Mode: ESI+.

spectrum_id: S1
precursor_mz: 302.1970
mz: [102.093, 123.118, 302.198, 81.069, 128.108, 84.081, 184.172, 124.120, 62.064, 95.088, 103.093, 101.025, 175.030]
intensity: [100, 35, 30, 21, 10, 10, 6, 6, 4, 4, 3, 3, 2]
[M+H]+ of C15H27NO5; best candidate, uncertain: CC1(C)CC(OC(=O)CCC(=O)O)CC(C)(C)N1CCO. It comes off at 1.0 min.
Ranked candidates for C15H27NO5 [M+H]+: CC1(C)CC(OC(=O)CCC(=O)O)CC(C)(C)N1CCO (0.65) | CC1(C)CC(O)CC(C)(C)N1CCOC(=O)CCC(=O)O (0.05) | CCON1C(C)(C)CC(OC(=O)CCC(=O)O)CC1(C)C (0.04) | CC(O)N1C(C)(C)CC(OC(=O)CCC(=O)O)CC1(C)C (0.03) | something else (0.23)
Assigned peaks: 81.069 C6H9+ | 84.081 C5H10N+ | 102.093 C5H12NO+ | 123.118 C9H15+ | 128.108 C7H14NO+ | 184.172 C11H22NO+ | 302.198 C15H28NO5+ precursor

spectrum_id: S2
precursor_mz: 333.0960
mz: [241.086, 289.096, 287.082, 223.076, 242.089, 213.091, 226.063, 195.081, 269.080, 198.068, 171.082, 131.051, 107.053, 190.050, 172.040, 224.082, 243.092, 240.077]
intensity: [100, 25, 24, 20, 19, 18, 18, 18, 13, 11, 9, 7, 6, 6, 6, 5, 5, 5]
Likely metal adduct ion. It comes off at 3.0 min.

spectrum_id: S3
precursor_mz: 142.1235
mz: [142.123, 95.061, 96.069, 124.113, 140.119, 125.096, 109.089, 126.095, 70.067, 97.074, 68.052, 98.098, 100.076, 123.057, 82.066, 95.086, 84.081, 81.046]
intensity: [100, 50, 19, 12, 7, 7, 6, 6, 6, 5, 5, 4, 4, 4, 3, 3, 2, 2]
Ion C8H16NO+, likely [M+H]+ of C8H15NO; structure open. It comes off at 0.3 min.

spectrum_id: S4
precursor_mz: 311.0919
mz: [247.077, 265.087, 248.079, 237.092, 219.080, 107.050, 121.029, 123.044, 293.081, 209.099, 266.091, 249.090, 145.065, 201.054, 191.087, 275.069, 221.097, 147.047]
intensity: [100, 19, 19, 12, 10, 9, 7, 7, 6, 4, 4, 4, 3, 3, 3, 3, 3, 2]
Ion C18H15O5+, likely [M+H]+ of C18H14O5; structure open. It comes off at 3.5 min.
Assigned peaks: 107.050 C7H7O+ | 121.029 C7H5O2+ | 209.099 C15H13O+ | 219.080 C16H11O+ | 237.092 C16H13O2+ | 247.077 C17H11O2+ | 265.087 C17H13O3+ | 293.081 C18H13O4+

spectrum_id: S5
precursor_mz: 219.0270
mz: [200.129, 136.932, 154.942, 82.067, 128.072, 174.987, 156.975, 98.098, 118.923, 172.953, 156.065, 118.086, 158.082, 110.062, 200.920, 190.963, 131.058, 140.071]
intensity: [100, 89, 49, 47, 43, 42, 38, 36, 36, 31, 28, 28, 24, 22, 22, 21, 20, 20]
Likely inorganic or metal-containing ion. This scan alone may not settle the call. It comes off at 0.2 min.

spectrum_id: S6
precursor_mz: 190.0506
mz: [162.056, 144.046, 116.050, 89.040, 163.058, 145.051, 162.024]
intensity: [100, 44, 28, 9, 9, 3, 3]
Tentatively Kynurenic acid, O=C(O)c1cc(=O)c2ccccc2[nH]1 or a related isomer (C10H7NO3, [M+H]+). Likely class: Quinolines and derivatives. It comes off at 1.5 min.
Ranked candidates for C10H7NO3 [M+H]+: Kynurenic acid, O=C(O)c1cc(=O)c2ccccc2[nH]1 (0.46) | 8-hydroxy-2-quinolinecarboxylic acid, O=C(O)c1ccc2cccc(O)c2n1 (0.05) | something else (0.49)
Assigned peaks: 89.040 C7H5+ | 116.050 C8H6N+ | 144.046 C9H6NO+ | 162.056 C9H8NO2+

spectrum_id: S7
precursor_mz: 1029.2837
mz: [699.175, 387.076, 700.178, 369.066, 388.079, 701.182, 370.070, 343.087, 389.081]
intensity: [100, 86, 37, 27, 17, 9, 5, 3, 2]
Tentative composition C46H54NaO25+. Another ion of the same compound would help confirm this. It comes off at 3.7 min.

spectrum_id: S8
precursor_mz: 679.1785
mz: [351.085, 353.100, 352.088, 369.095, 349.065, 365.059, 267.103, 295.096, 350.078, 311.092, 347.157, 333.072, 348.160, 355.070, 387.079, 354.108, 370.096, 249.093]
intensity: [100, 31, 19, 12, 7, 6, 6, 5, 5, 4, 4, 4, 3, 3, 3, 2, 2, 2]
Tentative composition C36H32NaO12+. It comes off at 3.5 min.

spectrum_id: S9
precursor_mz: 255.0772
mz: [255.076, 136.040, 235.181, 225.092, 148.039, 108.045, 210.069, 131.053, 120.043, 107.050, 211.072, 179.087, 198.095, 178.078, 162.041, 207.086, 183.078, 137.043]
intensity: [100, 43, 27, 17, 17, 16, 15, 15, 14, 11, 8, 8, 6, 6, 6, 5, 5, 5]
Ion C14H11N2O3+, likely [M+H]+ of C14H10N2O3; structure open. It comes off at 3.6 min.

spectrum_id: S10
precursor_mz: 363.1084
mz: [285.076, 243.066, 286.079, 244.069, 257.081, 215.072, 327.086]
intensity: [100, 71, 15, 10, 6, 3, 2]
Ion C18H19O8+, likely [M+H]+ of C18H18O8; structure open. It comes off at 3.2 min.
Assigned peaks: 243.066 C14H11O4+ | 257.081 C15H13O4+ | 285.076 C16H13O5+

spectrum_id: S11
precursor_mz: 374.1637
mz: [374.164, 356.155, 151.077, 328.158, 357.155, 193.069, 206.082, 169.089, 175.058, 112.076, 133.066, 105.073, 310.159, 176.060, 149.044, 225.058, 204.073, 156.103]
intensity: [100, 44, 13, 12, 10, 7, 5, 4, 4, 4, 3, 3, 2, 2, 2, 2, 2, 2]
Ion C17H28NO6S+, likely [M+H]+ of C17H27NO6S; structure open. It comes off at 2.4 min.
Assigned peaks: 105.073 C5H13S+ | 112.076 C6H10NO+ | 133.066 C9H9O+ | 151.077 C9H11O2+ | 175.058 C11H11S+ | 193.069 C11H13OS+ | 206.082 C11H12NO3+ | 328.158 C16H26NO4S+ | 356.155 C17H26NO5S+ | 374.164 C17H28NO6S+ precursor

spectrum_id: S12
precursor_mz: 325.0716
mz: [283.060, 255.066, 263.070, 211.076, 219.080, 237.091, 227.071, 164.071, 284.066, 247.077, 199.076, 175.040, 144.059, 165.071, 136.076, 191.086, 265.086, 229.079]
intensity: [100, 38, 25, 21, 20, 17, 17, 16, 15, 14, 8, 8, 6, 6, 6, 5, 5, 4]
Ion C18H13O6+, likely [M+H]+ of C18H12O6; structure open. It comes off at 3.5 min.
Assigned peaks: 165.071 C13H9+ | 175.040 C10H7O3+ | 191.086 C15H11+ | 211.076 C14H11O2+ | 219.080 C16H11O+ | 227.071 C14H11O3+ | 237.091 C16H13O2+ | 247.077 C17H11O2+ | 255.066 C15H11O4+ | 263.070 C17H11O3+ | 283.060 C16H11O5+

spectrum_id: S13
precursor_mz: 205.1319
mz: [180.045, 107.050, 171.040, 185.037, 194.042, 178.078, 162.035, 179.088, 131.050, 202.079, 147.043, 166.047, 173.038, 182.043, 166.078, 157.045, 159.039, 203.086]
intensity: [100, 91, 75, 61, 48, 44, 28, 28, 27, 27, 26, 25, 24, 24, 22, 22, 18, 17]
Tentative composition C10H18N2NaO+. Another ion of the same compound would help confirm this. Much of the strong signal is not assigned to this ion. It comes off at 3.7 min.

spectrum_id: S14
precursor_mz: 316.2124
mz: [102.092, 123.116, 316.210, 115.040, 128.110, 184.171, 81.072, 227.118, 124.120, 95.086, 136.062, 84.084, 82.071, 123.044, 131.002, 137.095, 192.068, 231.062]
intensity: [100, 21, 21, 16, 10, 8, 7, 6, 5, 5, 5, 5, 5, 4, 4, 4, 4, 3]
Ion C16H30NO5+, likely [M+H]+ of C16H29NO5; structure open. Likely class: Fatty Acyls. It comes off at 2.6 min.
Ranked candidates for C16H29NO5 [M+H]+: COC(=O)CCC(=O)OCCN1C(C)(C)CC(O)CC1(C)C (0.11) | CC1(C)CC(OC(=O)CCCC(=O)O)CC(C)(C)N1CCO (in silico) (0.03) | COC(=O)CCC(=O)OC1CC(C)(C)N(CCO)C(C)(C)C1 (in silico) (0.03) | something else (0.83)
Assigned peaks: 95.086 C7H11+ | 102.092 C5H12NO+ | 115.040 C5H7O3+ | 123.116 C9H15+ | 136.062 C4H10NO4+ | 184.171 C11H22NO+

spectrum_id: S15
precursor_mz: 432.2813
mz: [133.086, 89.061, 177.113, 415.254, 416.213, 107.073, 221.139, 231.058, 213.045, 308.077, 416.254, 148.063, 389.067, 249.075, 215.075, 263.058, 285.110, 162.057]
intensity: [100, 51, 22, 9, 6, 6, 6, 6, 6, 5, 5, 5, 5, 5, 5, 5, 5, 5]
[M+NH4]+ of C18H38O10, probably Nonaethylene glycol, OCCOCCOCCOCCOCCOCCOCCOCCOCCO. Likely class: Organooxygen compounds. It comes off at 3.1 min.
Ranked candidates for C18H38O10 [M+NH4]+: Nonaethylene glycol, OCCOCCOCCOCCOCCOCCOCCOCCOCCO (0.84) | something else (0.16)
Assigned peaks: 89.061 C4H9O2+ | 133.086 C6H13O3+ | 162.057 C9H8NO2+ | 177.113 C8H17O4+ | 215.075 C6H15O8+ | 221.139 C10H21O5+ | 415.254 C18H39O10+ | 416.254 C17H38NO10+

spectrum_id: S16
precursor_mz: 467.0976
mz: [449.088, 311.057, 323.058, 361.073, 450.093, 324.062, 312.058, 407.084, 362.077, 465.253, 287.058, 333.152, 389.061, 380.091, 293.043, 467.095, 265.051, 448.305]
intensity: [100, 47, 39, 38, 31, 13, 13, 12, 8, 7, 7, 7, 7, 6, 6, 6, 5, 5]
Ion C24H19O10+, likely [M+H]+ of C24H18O10; structure open. It comes off at 3.9 min.
Assigned peaks: 265.051 C16H9O4+ | 287.058 C15H11O6+ | 311.057 C17H11O6+ | 323.058 C18H11O6+ | 361.073 C21H13O6+ | 449.088 C24H17O9+ | 467.095 C24H19O10+ precursor

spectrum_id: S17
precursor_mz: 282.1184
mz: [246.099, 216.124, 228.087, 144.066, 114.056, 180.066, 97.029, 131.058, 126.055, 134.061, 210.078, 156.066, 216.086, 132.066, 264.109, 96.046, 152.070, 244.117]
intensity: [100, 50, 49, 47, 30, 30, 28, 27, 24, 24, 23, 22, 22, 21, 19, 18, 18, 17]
Tentative composition C10H20NO8+. It comes off at 0.3 min.
Assigned peaks: 96.046 C5H6NO+ | 97.029 C5H5O2+ | 114.056 C5H8NO2+ | 126.055 C6H8NO2+ | 132.066 C5H10NO3+ | 134.061 C8H8NO+ | 144.066 C6H10NO3+ | 156.066 C7H10NO3+ | 180.066 C9H10NO3+ | 210.078 C10H12NO4+ | 216.086 C9H14NO5+ | 228.087 C10H14NO5+ | 246.099 C10H16NO6+ | 264.109 C10H18NO7+

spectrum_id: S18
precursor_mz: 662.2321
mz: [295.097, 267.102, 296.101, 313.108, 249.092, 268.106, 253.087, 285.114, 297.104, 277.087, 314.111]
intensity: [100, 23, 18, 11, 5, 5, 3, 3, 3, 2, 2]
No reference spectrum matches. Formula candidates: C28H40NO17+ (score 0.47, explains 100%). It comes off at 3.7 min.

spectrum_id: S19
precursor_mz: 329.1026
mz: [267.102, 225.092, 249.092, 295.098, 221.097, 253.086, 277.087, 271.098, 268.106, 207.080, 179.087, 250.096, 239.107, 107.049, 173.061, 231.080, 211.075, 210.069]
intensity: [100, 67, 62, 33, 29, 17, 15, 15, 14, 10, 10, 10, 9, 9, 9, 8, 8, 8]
Ion C18H17O6+, likely [M+H]+ of C18H16O6; structure open. It comes off at 3.7 min.
Assigned peaks: 107.049 C7H7O+ | 173.061 C11H9O2+ | 179.087 C14H11+ | 207.080 C15H11O+ | 211.075 C14H11O2+ | 221.097 C16H13O+ | 225.092 C15H13O2+ | 231.080 C17H11O+ | 239.107 C16H15O2+ | 249.092 C17H13O2+ | 253.086 C16H13O3+ | 267.102 C17H15O3+ | 271.098 C16H15O4+

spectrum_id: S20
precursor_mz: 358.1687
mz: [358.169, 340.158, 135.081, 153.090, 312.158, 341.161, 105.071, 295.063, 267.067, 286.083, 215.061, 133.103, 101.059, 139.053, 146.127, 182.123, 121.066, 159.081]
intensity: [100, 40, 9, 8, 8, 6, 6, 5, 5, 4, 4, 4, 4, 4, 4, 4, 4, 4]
Ion C18H21FN5O2+, likely [M+H]+ of C18H20FN5O2; structure open. This scan alone may not settle the call. It comes off at 3.0 min.
Assigned peaks: 135.081 C9H11O+ | 340.158 C18H19FN5O+ | 358.169 C18H21FN5O2+ precursor

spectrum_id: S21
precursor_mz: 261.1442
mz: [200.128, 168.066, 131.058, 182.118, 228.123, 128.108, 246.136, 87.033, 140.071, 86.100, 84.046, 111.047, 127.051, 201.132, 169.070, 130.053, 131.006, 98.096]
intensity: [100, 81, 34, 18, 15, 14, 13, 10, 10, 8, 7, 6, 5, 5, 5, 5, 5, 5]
Tentative composition C11H21N2O5+. It comes off at 0.4 min.
Assigned peaks: 84.046 C4H6NO+ | 98.096 C6H12N+ | 127.051 C5H7N2O2+ | 128.108 C7H14NO+ | 140.071 C7H10NO2+ | 168.066 C8H10NO3+ | 182.118 C10H16NO2+ | 200.128 C10H18NO3+

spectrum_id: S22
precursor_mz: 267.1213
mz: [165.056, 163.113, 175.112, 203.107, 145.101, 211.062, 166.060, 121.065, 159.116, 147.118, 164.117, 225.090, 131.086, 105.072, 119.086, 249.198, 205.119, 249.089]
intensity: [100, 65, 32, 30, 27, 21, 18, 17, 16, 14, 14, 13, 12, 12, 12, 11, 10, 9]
Tentative composition C12H20NaO5+. This spectrum alone may not be enough to confirm it. It comes off at 3.8 min.
Assigned peaks: 105.072 C8H9+ | 119.086 C9H11+ | 121.065 C8H9O+ | 131.086 C10H11+ | 145.101 C11H13+ | 147.118 C11H15+ | 163.113 C11H15O+ | 165.056 C9H9O3+ | 203.107 C11H16NaO2+ | 205.119 C11H18NaO2+

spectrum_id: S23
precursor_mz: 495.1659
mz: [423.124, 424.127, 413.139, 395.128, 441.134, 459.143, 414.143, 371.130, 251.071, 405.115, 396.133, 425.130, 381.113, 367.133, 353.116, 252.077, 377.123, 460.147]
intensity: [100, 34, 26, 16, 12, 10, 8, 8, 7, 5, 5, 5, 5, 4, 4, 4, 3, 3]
Tentative composition C27H27O9+. It comes off at 3.9 min.
Assigned peaks: 251.071 C16H11O3+ | 353.116 C24H17O3+ | 367.133 C25H19O3+ | 371.130 C24H19O4+ | 381.113 C25H17O4+ | 395.128 C26H19O4+ | 405.115 C27H17O4+ | 413.139 C26H21O5+ | 423.124 C27H19O5+ | 441.134 C27H21O6+ | 459.143 C27H23O7+

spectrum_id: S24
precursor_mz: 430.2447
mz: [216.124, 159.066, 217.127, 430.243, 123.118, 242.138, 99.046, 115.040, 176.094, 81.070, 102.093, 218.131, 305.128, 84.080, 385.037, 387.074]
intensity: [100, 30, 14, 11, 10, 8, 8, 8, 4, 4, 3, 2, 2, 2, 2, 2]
[M+H]+ of C21H35NO8, probably COC(=O)CCC(=O)OCCN1C(C)(C)CC(OC(=O)CCC(=O)OC)CC1(C)C. Likely class: Carboxylic acids and derivatives. It comes off at 3.5 min.
Ranked candidates for C21H35NO8 [M+H]+: COC(=O)CCC(=O)OCCN1C(C)(C)CC(OC(=O)CCC(=O)OC)CC1(C)C (0.77) | something else (0.23)
Assigned peaks: 115.040 C5H7O3+ | 123.118 C9H15+ | 159.066 C7H11O4+ | 216.124 C10H18NO4+ | 242.138 C12H20NO4+ | 430.243 C21H36NO8+ precursor

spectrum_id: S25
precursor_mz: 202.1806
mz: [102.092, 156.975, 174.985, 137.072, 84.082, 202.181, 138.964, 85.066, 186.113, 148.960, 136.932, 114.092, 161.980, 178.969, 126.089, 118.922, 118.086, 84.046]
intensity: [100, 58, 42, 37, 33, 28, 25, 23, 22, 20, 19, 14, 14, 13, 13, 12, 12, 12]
Ion C11H24NO2+, likely [M+H]+ of C11H23NO2; structure open. Much of the strong signal is not assigned to this ion. It comes off at 0.3 min.

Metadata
Source: Ceratotherium simum simum
MS platform: maXis
Study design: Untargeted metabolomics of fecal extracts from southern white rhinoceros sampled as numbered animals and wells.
Extract: methanol
Material: feces
Method: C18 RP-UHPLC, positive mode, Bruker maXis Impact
Project: SD Zoo - TheWilds - Maxis
MassIVE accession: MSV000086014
